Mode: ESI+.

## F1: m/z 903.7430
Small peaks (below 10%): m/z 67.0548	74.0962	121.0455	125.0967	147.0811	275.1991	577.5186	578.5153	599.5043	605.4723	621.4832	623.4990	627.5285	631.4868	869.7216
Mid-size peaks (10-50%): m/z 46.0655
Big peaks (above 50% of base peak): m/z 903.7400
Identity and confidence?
The ion is C57H100NaO6+. This ion alone may not settle the call.

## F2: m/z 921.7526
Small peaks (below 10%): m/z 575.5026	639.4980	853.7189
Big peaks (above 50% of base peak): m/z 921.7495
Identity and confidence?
The ion is C57H102NaO7+. This ion alone may not settle the call.

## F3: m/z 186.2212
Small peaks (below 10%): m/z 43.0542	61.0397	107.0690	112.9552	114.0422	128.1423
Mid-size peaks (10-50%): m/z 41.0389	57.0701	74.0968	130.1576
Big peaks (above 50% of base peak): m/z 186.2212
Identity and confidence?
The ion is C12H28N+. Likely class: Organonitrogen compounds. Confidence 1.00.
Annotated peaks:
  186.2212 C12H28N+ precursor
  128.1423 C8H18N+ (loss of C4H10)
  74.0968 C4H12N+ (loss of C8H16)
  57.0701 C4H9+ (loss of C8H19N)
  43.0542 C3H7+ (loss of C9H21N)
  41.0389 C3H5+ (loss of C9H23N)

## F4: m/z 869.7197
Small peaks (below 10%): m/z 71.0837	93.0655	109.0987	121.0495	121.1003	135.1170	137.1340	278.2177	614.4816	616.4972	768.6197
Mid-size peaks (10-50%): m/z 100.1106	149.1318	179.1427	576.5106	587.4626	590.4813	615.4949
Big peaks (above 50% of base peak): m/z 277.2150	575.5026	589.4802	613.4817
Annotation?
Ion formula probably C55H97O7+.
Annotated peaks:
  615.4949 C39H67O5+
  613.4817 C39H65O5+
  589.4802 C37H65O5+
  576.5106 C37H68O4+•
  575.5026 C37H67O4+
  277.2150 C18H29O2+
  179.1427 C12H19O+
  149.1318 C11H17+
  135.1170 C10H15+
  121.1003 C9H13+

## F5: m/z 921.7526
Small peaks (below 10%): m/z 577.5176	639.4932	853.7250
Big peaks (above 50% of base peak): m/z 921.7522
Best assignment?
Ion formula probably C57H102NaO7+.
Annotated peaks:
  921.7522 C57H102NaO7+ precursor
  639.4932 C39H68NaO5+

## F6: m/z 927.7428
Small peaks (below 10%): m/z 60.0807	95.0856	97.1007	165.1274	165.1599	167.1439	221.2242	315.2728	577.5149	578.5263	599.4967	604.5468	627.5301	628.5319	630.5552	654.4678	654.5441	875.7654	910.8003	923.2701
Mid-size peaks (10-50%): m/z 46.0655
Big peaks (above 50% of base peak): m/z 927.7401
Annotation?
Fragments with one fitting formula: 165.1274 C11H17O+, 60.0807 C3H10N+, 46.0655 C2H8N+. No formula scored well. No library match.

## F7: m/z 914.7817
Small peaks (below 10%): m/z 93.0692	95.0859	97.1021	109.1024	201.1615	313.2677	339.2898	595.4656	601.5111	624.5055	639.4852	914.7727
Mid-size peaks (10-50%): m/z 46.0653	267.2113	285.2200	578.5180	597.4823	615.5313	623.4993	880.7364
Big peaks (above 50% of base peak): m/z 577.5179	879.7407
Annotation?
Losses from the precursor: H2O + NH3 to 879.7407. Fragments with one fitting formula: 95.0859 C7H11+, 93.0692 C7H9+, 46.0653 C2H8N+. No formula scored well. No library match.

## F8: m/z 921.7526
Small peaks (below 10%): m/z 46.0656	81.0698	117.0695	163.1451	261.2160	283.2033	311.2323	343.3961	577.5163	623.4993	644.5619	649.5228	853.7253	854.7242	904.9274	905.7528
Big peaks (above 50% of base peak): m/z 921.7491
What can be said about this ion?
Fragments with one fitting formula: 117.0695 C9H9+, 81.0698 C6H9+, 46.0656 C2H8N+. No formula scored well. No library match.

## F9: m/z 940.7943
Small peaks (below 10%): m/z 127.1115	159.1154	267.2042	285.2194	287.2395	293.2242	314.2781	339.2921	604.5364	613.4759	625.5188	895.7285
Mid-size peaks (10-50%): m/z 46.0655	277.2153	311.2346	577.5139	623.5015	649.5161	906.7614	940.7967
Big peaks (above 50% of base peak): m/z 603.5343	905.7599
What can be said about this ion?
Ion formula probably C59H106NO7+. Confidence 0.59.
Annotated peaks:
  940.7967 C59H106NO7+ precursor
  905.7599 C59H101O6+ (loss of H2O + NH3)
  625.5188 C41H69O4+
  623.5015 C41H67O4+
  603.5343 C39H71O4+
  285.2194 C20H29O+
  277.2153 C18H29O2+
  127.1115 C8H15O+

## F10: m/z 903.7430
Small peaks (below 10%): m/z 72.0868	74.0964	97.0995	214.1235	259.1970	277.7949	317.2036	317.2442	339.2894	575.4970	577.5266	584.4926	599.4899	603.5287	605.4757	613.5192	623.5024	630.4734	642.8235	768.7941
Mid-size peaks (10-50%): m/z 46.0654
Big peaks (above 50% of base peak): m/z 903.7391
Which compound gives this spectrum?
Fragments with one fitting formula: 74.0964 C4H12N+, 46.0654 C2H8N+. No formula scored well. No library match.

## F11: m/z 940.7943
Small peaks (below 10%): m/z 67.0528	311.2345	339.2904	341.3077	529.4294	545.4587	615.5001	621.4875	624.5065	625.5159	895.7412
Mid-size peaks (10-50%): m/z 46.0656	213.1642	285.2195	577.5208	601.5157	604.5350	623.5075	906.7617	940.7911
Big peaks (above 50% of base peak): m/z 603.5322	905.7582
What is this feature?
Ion formula probably C59H106NO7+. Confidence 0.59.
Annotated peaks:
  940.7911 C59H106NO7+ precursor
  905.7582 C59H101O6+ (loss of H2O + NH3)
  625.5159 C41H69O4+
  623.5075 C37H69NO6+•
  603.5322 C39H71O4+
  601.5157 C39H69O4+
  577.5208 C40H67NO+•
  285.2195 C20H29O+
  213.1642 C16H21+

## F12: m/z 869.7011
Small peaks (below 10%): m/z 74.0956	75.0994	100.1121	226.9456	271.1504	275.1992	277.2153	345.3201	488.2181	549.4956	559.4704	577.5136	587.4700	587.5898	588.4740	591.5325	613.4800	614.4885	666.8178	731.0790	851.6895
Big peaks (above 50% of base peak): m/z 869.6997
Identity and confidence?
Losses from the precursor: H2O to 851.6895. Fragments with one fitting formula: 100.1121 C6H14N+, 74.0956 C4H12N+. No formula scored well. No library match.

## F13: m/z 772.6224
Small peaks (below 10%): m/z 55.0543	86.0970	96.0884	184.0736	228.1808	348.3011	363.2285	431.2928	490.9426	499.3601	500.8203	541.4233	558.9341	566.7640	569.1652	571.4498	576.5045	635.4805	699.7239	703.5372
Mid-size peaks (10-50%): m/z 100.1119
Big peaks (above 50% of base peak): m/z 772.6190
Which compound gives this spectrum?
Ion formula probably C44H87NO7P+. Confidence 0.52.
Annotated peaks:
  772.6190 C44H87NO7P+ precursor
  184.0736 C5H15NO4P+
  100.1119 C6H14N+
  55.0543 C4H7+

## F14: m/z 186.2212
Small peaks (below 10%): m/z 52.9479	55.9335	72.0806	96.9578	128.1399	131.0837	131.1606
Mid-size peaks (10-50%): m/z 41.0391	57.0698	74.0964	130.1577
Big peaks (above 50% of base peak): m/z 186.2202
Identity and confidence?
Ion formula probably C12H28N+. This spectrum alone may not be enough to confirm it. Confidence 0.82.
Annotated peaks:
  186.2202 C12H28N+ precursor
  74.0964 C4H12N+ (loss of C8H16)
  72.0806 C4H10N+ (loss of C8H18)
  57.0698 C4H9+ (loss of C8H19N)
  41.0391 C3H5+ (loss of C9H23N)

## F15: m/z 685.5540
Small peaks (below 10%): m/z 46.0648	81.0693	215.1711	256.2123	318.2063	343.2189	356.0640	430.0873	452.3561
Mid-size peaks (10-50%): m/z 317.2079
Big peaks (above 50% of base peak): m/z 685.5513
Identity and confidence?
Fragments with one fitting formula: 81.0693 C6H9+, 46.0648 C2H8N+. No formula scored well. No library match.

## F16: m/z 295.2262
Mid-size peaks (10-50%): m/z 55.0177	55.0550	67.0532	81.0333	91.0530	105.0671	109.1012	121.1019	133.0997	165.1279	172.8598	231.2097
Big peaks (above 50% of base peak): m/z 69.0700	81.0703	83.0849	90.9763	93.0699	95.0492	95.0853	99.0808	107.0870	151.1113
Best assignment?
A weak lead: FA 18:3;O, C18H30O3, [M+H]+. Confidence 0.54.
Annotated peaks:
  231.2097 C17H27+ (loss of CH2O2 + H2O)
  165.1279 C11H17O+ (loss of C7H14O2)
  151.1113 C10H15O+ (loss of C8H16O2)
  109.1012 C8H13+ (loss of C10H18O3)
  99.0808 C6H11O+ (loss of C12H20O2)
  95.0853 C7H11+
  95.0492 C6H7O+
  93.0699 C7H9+
  83.0849 C6H11+
  81.0703 C6H9+
  81.0333 C5H5O+
  69.0700 C5H9+
  67.0532 C5H7+
  55.0550 C4H7+
  55.0177 C3H3O+

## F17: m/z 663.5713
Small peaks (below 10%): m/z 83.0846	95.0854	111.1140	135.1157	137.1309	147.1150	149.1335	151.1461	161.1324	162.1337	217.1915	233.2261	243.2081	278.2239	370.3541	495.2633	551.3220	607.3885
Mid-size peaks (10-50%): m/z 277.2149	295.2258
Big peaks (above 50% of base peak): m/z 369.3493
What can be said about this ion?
Likely formula C45H74O3 ([M+H]+, ion C45H75O3+). Likely class: Steroids and steroid derivatives. Confidence 0.96.
Annotated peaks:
  369.3493 C27H45+
  295.2258 C18H31O3+
  277.2149 C18H29O2+
  161.1324 C12H17+
Ranked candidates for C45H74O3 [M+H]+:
  CCCCCc1oc(CCCCCCC(=O)OC2CCC3(C)C(=CCC4C3CCC3(C)C(C(C)CCCC(C)C)CCC43)C2)c(C)c1C (14%)
  none of these (86%)

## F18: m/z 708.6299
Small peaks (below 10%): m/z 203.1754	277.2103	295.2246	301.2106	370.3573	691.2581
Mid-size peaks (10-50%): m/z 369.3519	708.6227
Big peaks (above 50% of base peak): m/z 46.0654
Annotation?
Formula candidates: C47H82NO3+ 0.69. Under C47H82NO3+: fragments: 369.3519 C27H45+, 295.2246 C18H31O3+. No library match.

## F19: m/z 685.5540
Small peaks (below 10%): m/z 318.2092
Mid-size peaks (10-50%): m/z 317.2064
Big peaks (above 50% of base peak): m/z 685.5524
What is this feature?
Likely the lipid CE 18:3;O (C45H74O3, [M+Na]+). Confidence 0.79.
Annotated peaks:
  685.5524 C45H74NaO3+ precursor
  317.2064 C18H30NaO3+

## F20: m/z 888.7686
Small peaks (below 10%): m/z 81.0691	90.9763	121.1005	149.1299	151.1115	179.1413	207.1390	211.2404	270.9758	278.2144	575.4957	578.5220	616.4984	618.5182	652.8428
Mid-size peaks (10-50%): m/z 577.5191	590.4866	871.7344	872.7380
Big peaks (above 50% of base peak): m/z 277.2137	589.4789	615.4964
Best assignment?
Likely formula C55H98O7 ([M+NH4]+, ion C55H102NO7+). Likely class: Glycerolipids. Confidence 0.97.
Annotated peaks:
  871.7344 C55H99O7+ (loss of NH3)
  615.4964 C39H67O5+
  590.4866 C37H66O5+•
  589.4789 C37H65O5+
  577.5191 C37H69O4+
  151.1115 C10H15O+

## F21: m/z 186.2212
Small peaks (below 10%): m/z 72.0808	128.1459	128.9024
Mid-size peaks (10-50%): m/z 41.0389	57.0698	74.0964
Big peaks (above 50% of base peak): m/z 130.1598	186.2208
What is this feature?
Ion formula probably C12H28N+. This spectrum alone may not be enough to confirm it.

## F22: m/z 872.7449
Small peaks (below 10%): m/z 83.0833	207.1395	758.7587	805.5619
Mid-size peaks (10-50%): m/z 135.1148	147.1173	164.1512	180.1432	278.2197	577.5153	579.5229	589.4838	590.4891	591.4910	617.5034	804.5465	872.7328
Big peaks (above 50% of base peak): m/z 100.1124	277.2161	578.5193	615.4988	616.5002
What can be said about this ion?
Fragments with one fitting formula: 147.1173 C11H15+, 100.1124 C6H14N+. No formula scored well. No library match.

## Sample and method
Sample origin: Homo sapiens
Mass spectrometer: 6545 Q-TOF LC/MS
Study: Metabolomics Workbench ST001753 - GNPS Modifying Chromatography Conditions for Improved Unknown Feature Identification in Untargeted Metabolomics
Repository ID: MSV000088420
